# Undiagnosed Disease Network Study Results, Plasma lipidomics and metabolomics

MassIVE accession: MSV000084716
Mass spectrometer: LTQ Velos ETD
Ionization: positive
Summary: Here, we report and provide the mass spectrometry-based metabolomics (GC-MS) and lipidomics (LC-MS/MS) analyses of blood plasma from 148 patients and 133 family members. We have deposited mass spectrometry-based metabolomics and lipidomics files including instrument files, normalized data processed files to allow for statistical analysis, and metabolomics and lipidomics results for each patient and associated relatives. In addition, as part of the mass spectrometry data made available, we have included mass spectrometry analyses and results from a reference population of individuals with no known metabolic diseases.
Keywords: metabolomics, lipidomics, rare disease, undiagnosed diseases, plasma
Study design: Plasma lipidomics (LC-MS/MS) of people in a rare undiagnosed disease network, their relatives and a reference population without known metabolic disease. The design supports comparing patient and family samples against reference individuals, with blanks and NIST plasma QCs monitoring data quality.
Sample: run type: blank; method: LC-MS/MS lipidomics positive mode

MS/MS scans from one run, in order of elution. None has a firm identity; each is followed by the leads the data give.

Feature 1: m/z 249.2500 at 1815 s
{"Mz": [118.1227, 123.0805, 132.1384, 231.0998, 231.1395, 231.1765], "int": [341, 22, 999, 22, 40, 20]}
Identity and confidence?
No annotation.

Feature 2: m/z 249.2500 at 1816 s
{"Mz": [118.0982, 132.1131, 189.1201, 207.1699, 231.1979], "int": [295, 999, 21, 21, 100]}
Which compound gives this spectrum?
Not annotated.

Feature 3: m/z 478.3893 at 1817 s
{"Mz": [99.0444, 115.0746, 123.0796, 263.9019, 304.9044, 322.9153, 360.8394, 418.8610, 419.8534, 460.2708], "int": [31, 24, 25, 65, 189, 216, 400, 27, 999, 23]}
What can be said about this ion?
Tentative composition C29H52NO4+. A better scan would help confirm this. Much of the strong signal is not assigned to this ion.

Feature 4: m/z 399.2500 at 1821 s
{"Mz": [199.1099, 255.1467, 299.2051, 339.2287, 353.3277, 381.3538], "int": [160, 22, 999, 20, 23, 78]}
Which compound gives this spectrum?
Composition C18H40O7P+; not identified further. A better scan would help confirm this.

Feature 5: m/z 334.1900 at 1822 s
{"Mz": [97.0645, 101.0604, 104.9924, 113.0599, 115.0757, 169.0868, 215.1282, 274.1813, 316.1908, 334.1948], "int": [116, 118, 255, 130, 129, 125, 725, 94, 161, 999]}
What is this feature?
By mass alone: 101.0604 C5H9O2+.

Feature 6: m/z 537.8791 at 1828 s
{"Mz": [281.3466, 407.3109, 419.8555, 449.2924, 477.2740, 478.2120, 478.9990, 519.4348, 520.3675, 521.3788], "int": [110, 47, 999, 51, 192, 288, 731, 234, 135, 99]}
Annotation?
Reads as inorganic or metal-containing ion. A better scan would help confirm this. Confidence 0.77.

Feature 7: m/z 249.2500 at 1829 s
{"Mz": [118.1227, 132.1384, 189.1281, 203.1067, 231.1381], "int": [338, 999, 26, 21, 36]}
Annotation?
Not annotated.

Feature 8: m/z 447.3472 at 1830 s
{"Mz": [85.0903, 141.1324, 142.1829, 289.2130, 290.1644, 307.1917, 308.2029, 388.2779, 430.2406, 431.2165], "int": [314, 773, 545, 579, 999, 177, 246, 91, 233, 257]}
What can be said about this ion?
Tentative composition C28H47O4+. Much of the strong signal is not assigned to this ion.

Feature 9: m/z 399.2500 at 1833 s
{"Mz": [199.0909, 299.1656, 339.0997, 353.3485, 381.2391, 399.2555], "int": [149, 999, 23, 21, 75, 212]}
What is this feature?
Composition C18H40O7P+; not identified further. A better scan would help confirm this. Much of the strong signal is not assigned to this ion.

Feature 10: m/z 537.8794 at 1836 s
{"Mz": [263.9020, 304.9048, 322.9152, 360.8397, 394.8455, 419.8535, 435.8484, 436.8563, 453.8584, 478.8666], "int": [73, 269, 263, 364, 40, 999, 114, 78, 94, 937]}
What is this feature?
Reads as inorganic or metal-containing ion. Confidence 0.80.

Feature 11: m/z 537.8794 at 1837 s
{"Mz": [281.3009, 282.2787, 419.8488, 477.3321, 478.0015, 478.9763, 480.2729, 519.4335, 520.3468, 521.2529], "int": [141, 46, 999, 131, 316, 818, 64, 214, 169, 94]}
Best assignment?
Reads as inorganic or metal-containing ion. Confidence 0.80.

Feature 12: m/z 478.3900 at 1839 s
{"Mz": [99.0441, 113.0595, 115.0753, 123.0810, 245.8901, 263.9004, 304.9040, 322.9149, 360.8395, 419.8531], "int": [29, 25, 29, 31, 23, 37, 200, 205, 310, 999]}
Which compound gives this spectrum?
Tentative composition C29H52NO4+. A better scan would help confirm this. Much of the strong signal is not assigned to this ion.

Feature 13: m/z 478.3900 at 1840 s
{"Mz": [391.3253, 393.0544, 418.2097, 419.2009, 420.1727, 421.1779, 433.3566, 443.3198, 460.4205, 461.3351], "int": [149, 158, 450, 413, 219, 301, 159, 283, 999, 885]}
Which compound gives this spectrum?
Tentative composition C29H52NO4+. A better scan would help confirm this.

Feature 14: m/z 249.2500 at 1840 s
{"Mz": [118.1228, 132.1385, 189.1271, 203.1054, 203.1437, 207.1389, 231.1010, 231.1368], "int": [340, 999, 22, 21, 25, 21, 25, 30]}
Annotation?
Unassigned.

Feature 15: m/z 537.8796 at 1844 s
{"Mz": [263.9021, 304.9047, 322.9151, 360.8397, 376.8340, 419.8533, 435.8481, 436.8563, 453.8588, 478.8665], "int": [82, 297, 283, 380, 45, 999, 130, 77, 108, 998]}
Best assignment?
Reads as inorganic or metal-containing ion. Confidence 0.80.

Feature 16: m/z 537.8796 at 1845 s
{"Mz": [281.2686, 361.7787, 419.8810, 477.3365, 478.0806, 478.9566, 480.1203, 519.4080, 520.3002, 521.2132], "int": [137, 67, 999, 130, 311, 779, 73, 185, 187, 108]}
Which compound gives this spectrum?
Reads as inorganic or metal-containing ion. A better scan would help confirm this. Confidence 0.73.

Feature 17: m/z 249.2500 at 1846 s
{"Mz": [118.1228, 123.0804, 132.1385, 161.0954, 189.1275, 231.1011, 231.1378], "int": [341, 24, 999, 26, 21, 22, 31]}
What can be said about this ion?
Unknown.

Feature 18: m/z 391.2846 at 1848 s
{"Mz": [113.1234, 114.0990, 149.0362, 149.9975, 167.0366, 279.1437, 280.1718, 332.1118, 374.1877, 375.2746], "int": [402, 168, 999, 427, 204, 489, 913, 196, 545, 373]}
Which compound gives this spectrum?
Composition C24H39O4+; not identified further. A better scan would help confirm this. Much of the strong signal is not assigned to this ion.

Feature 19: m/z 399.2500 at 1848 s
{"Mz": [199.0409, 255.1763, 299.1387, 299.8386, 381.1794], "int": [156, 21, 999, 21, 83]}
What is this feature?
Tentative composition C18H40O7P+. A better scan would help confirm this. Much of the strong signal is not assigned to this ion.

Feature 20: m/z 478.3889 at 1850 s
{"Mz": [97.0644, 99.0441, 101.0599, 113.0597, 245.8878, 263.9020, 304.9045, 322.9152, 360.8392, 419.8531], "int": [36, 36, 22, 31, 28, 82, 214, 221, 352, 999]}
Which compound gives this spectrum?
Tentative composition C29H52NO4+. A better scan would help confirm this. Much of the strong signal is not assigned to this ion.

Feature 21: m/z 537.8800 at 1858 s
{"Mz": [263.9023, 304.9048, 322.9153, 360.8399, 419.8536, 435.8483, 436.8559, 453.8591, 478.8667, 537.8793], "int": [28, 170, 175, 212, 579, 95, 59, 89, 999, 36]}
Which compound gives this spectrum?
Reads as inorganic or metal-containing ion. Confidence 0.80.

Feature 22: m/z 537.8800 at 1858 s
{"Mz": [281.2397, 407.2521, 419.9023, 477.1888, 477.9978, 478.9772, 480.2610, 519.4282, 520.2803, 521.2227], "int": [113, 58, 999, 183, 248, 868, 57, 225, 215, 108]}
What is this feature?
Reads as inorganic or metal-containing ion. A better scan would help confirm this. Confidence 0.76.

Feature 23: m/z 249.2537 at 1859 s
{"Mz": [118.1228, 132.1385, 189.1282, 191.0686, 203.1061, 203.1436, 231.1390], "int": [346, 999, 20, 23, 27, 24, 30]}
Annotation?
By mass alone: 132.1385 C7H18NO+, 118.1228 C6H16NO+.

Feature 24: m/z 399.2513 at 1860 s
{"Mz": [98.9841, 101.0960, 124.9999, 143.0106, 199.0733, 213.0550, 267.1208, 296.2949, 299.1625, 381.3159], "int": [83, 130, 51, 197, 999, 245, 70, 63, 211, 81], "ion": ["H4O4P+", "C6H13O+ from *CCOCCCC", "C2H6O4P+", "C2H8O5P+", "C6H16O5P+", "", "", "", "C12H28O6P+ from *OP(=O)(OCCOCCCC)OCCOCCCC", ""]}
Best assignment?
[M+H]+ of C18H39O7P, probably Tri(butoxyethyl)phosphate, CCCCOCCOP(=O)(OCCOCCCC)OCCOCCCC. Confidence 0.89.
Chance of each structure for C18H39O7P [M+H]+: Tri(butoxyethyl)phosphate, CCCCOCCOP(=O)(OCCOCCCC)OCCOCCCC 0.89; none of these 0.11

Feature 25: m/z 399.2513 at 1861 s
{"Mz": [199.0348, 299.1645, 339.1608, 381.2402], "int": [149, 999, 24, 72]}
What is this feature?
Tentative composition C18H40O7P+. A better scan would help confirm this.

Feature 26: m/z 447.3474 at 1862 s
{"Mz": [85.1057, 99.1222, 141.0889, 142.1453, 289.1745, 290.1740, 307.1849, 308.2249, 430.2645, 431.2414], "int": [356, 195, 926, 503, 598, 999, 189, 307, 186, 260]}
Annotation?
Tentative composition C28H47O4+. A better scan would help confirm this. Much of the strong signal is not assigned to this ion.

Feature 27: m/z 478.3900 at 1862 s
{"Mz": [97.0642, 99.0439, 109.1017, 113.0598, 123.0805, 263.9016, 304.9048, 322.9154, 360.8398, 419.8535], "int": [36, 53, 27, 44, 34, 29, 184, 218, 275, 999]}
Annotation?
Tentative composition C29H52NO4+. A better scan would help confirm this. Much of the strong signal is not assigned to this ion.

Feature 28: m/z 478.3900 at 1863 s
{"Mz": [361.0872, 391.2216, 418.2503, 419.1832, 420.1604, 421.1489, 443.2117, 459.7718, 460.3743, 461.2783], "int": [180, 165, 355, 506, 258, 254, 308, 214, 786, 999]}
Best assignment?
Tentative composition C29H52NO4+. A better scan would help confirm this.

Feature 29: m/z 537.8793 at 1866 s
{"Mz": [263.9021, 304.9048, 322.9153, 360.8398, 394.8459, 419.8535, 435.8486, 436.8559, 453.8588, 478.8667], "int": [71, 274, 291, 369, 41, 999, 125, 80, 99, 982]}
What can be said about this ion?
Reads as inorganic or metal-containing ion. Confidence 0.80.

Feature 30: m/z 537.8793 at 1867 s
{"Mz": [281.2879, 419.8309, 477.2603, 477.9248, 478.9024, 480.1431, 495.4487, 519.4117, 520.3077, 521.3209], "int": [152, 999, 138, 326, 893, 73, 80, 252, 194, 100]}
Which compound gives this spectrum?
Reads as inorganic or metal-containing ion. A better scan would help confirm this. Confidence 0.73.

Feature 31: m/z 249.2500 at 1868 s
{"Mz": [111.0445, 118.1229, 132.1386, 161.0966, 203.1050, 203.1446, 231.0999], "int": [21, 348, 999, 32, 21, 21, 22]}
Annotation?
Unassigned.

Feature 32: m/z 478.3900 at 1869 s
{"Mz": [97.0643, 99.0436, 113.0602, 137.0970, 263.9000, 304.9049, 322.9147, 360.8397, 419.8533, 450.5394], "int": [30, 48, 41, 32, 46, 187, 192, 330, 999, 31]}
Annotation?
Tentative composition C29H52NO4+. A better scan would help confirm this. Much of the strong signal is not assigned to this ion.

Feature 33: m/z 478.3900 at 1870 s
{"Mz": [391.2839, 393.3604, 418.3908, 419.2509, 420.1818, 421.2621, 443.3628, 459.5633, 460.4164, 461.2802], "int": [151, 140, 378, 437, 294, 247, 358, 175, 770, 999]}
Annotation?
Tentative composition C29H52NO4+. A better scan would help confirm this.

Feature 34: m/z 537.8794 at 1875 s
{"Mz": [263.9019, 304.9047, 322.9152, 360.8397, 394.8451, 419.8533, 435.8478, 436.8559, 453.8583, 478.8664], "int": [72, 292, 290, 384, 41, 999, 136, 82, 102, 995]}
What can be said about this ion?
Reads as inorganic or metal-containing ion. Confidence 0.80.
